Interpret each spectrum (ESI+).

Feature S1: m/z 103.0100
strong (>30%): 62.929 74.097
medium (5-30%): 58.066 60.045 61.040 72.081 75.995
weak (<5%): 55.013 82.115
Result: Unassigned. tR 11.7 min.

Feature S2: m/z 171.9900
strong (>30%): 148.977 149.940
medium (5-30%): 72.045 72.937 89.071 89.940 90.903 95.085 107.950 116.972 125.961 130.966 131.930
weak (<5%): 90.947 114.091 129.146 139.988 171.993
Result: Reads as inorganic or metal-containing ion. tR 11.8 min.

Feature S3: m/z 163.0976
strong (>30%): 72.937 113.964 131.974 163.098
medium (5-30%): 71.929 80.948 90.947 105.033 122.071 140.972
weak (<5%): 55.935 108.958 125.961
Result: Best ion formula, uncertain: C8H11N4+. The call may need more than this one scan. Some main peaks are unassigned, so the spectrum may be mixed. tR 8.9 min.

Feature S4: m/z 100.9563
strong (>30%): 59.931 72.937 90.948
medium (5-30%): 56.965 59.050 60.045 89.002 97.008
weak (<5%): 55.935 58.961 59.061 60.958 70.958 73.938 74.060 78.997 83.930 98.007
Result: Reads as inorganic or metal-containing ion. tR 12.2 min.

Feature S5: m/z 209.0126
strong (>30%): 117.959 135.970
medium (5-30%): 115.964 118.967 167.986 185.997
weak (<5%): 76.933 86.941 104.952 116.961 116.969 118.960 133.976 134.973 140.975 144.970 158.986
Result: Reads as inorganic or metal-containing ion. tR 11.8 min.

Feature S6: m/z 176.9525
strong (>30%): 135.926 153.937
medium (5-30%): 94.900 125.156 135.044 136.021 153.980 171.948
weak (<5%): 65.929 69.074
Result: Reads as inorganic or metal-containing ion. tR 9.0 min.

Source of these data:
Organism: Rattus norvegicus
Mass spectrometer: Q Exactive
Preparation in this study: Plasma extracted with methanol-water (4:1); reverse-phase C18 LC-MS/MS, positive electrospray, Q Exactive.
Treatment: control diet
Light cycle: circadian disruption
Strain: Sprague-Dawley
Latitude and longitude as deposited: 40.10 N, 102.50 W
Method: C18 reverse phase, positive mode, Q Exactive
Time: day 60
Extract: methanol-water (4:1)
Material: blood plasma
Study: ONR Primary - Rat - plasma
Repository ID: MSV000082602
